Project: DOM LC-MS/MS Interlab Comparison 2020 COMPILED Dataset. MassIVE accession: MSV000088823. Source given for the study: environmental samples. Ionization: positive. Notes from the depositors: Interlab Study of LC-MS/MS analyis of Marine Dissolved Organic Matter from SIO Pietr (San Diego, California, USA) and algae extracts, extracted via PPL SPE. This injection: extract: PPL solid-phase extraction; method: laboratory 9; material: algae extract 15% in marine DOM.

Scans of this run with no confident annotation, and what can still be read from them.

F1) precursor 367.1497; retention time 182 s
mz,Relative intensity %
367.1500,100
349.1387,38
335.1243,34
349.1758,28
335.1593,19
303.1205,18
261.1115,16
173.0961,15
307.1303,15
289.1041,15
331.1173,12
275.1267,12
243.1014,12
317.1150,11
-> Ion C17H23N2O7+, likely [M+H]+ of C17H22N2O7; structure open. This scan alone may not settle the call. Estimated probability 0.79.
Annotated peaks: m/z 367.1500 C17H23N2O7+ precursor; m/z 335.1243 C16H19N2O6+ (loss of CH4O); m/z 307.1303 C15H19N2O5+ (loss of C2H4O2); m/z 289.1041 C11H17N2O7+ (loss of C6H6); m/z 243.1014 C15H15O3+; m/z 173.0961 C12H13O+

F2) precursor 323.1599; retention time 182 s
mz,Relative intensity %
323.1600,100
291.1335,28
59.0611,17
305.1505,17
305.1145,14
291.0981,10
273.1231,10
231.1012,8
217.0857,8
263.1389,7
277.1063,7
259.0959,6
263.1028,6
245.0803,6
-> Tentative composition C16H23N2O5+. Estimated probability 0.59.
Annotated peaks: m/z 323.1600 C16H23N2O5+ precursor; m/z 305.1505 C16H21N2O4+ (loss of H2O); m/z 273.1231 C15H17N2O3+ (loss of CH6O2); m/z 263.1389 C14H19N2O3+ (loss of C2H4O2); m/z 263.1028 C13H15N2O4+ (loss of C3H8O); m/z 231.1012 C14H15O3+ (loss of C2H8N2O2); m/z 217.0857 C13H13O3+; m/z 59.0611 C2H7N2+

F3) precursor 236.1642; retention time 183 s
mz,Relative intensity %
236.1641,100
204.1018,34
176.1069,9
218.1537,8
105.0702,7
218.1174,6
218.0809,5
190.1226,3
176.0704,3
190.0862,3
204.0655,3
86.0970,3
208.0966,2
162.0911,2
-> Ion C14H22NO2+, likely [M+H]+ of C14H21NO2; structure open.

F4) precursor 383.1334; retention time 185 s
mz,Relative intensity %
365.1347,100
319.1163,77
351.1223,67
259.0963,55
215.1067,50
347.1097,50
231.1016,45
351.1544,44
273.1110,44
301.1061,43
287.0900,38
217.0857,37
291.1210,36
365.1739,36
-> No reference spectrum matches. No confident formula.

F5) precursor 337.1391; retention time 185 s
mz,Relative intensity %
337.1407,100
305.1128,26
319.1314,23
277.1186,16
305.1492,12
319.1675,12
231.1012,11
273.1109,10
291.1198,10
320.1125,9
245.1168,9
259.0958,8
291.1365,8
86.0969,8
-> Ion C16H21N2O6+, likely [M+H]+ of C16H20N2O6; structure open. Estimated probability 0.83.
Annotated peaks: m/z 337.1407 C16H21N2O6+ precursor; m/z 277.1186 C14H17N2O4+ (loss of C2H4O2); m/z 245.1168 C15H17O3+ (loss of CH4N2O3); m/z 231.1012 C14H15O3+; m/z 86.0969 C5H12N+

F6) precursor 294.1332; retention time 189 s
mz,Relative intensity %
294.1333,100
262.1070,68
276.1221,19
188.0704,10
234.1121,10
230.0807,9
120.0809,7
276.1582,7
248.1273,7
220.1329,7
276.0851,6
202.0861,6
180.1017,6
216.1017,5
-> Ion C15H20NO5+, likely [M+H]+ of C15H19NO5; structure open. Estimated probability 0.86.
Annotated peaks: m/z 294.1333 C15H20NO5+ precursor; m/z 262.1070 C14H16NO4+ (loss of CH4O); m/z 234.1121 C13H16NO3+ (loss of C2H4O2); m/z 230.0807 C13H12NO3+ (loss of C2H8O2); m/z 220.1329 C13H18NO2+ (loss of C2H2O3); m/z 216.1017 C13H14NO2+ (loss of C2H6O3); m/z 202.0861 C12H12NO2+ (loss of C3H8O3); m/z 188.0704 C11H10NO2+; m/z 180.1017 C10H14NO2+; m/z 120.0809 C8H10N+

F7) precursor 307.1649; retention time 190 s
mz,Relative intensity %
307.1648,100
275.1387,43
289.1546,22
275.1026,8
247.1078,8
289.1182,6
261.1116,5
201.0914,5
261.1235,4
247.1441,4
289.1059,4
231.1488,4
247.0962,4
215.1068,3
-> Ion C16H23N2O4+, likely [M+H]+ of C16H22N2O4; structure open. Estimated probability 0.81.
Annotated peaks: m/z 307.1648 C16H23N2O4+ precursor; m/z 289.1546 C16H21N2O3+ (loss of H2O); m/z 275.1387 C15H19N2O3+ (loss of CH4O); m/z 261.1235 C14H17N2O3+ (loss of C2H6O); m/z 247.1441 C14H19N2O2+ (loss of C2H4O2); m/z 247.1078 C13H15N2O3+ (loss of C3H8O); m/z 247.0962 C14H15O4+ (loss of C2H8N2); m/z 231.1488 C14H19N2O+ (loss of C2H4O3); m/z 215.1068 C14H15O2+ (loss of C2H8N2O2); m/z 201.0914 C13H13O2+

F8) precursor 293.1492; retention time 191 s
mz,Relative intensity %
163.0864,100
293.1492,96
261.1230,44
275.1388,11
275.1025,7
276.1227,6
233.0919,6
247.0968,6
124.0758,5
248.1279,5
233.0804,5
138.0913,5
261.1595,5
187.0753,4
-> Ion C15H21N2O4+, likely [M+H]+ of C15H20N2O4; structure open. Estimated probability 0.72.
Annotated peaks: m/z 293.1492 C15H21N2O4+ precursor; m/z 276.1227 C15H18NO4+ (loss of NH3); m/z 275.1388 C15H19N2O3+ (loss of H2O); m/z 261.1230 C14H17N2O3+ (loss of CH4O); m/z 248.1279 C14H18NO3+ (loss of CH3NO); m/z 247.0968 C14H15O4+ (loss of CH6N2); m/z 233.0919 C12H13N2O3+ (loss of C3H8O); m/z 233.0804 C13H13O4+ (loss of C2H8N2); m/z 187.0753 C12H11O2+; m/z 163.0864 C9H11N2O+; m/z 138.0913 C8H12NO+; m/z 124.0758 C7H10NO+

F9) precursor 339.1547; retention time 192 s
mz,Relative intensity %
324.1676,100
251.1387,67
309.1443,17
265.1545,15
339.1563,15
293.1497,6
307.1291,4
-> Tentative composition C16H23N2O6+.

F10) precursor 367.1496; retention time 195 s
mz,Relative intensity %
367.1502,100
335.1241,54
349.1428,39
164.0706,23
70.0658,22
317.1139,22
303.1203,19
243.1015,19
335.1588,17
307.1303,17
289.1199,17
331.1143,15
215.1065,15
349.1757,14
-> Ion C17H23N2O7+, likely [M+H]+ of C17H22N2O7; structure open. Estimated probability 0.82.
Annotated peaks: m/z 367.1502 C17H23N2O7+ precursor; m/z 335.1241 C16H19N2O6+ (loss of CH4O); m/z 317.1139 C16H17N2O5+ (loss of CH6O2); m/z 307.1303 C15H19N2O5+ (loss of C2H4O2); m/z 303.1203 C12H19N2O7+ (loss of C5H4); m/z 289.1199 C15H17N2O4+ (loss of C2H6O3); m/z 243.1015 C15H15O3+; m/z 215.1065 C14H15O2+; m/z 164.0706 C9H10NO2+; m/z 70.0658 C4H8N+

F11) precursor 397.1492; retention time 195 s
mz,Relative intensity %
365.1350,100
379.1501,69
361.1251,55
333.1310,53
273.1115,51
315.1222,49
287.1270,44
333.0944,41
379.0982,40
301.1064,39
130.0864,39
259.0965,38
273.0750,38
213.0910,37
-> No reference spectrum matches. No confident formula. Small ions: 130.0864 C6H12NO2+.

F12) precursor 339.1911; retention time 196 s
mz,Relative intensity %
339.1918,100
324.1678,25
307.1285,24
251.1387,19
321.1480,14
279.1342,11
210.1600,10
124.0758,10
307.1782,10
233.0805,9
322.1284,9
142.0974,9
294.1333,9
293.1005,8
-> Tentative composition C17H27N2O5+. This scan alone may not settle the call.

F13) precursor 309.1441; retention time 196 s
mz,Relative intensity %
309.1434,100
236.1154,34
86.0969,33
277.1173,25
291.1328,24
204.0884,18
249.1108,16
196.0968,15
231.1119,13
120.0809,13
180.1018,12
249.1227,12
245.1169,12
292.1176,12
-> Ion C15H21N2O5+, likely [M+H]+ of C15H20N2O5; structure open.

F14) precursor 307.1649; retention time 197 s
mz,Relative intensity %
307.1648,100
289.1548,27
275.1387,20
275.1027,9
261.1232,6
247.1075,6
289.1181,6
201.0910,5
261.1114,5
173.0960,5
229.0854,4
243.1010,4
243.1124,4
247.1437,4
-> Ion C16H23N2O4+, likely [M+H]+ of C16H22N2O4; structure open. Estimated probability 0.87.
Annotated peaks: m/z 307.1648 C16H23N2O4+ precursor; m/z 289.1548 C16H21N2O3+ (loss of H2O); m/z 275.1387 C15H19N2O3+ (loss of CH4O); m/z 261.1232 C14H17N2O3+ (loss of C2H6O); m/z 247.1437 C14H19N2O2+ (loss of C2H4O2); m/z 247.1075 C13H15N2O3+ (loss of C3H8O); m/z 243.1124 C14H15N2O2+ (loss of C2H8O2); m/z 229.0854 C14H13O3+ (loss of C2H10N2O); m/z 201.0910 C13H13O2+; m/z 173.0960 C12H13O+

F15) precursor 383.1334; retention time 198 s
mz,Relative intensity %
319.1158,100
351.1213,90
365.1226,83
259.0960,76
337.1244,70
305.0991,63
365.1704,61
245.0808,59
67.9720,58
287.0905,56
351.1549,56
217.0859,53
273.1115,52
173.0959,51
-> Ion C18H23O9+, likely [M+H]+ of C18H22O9; structure open.
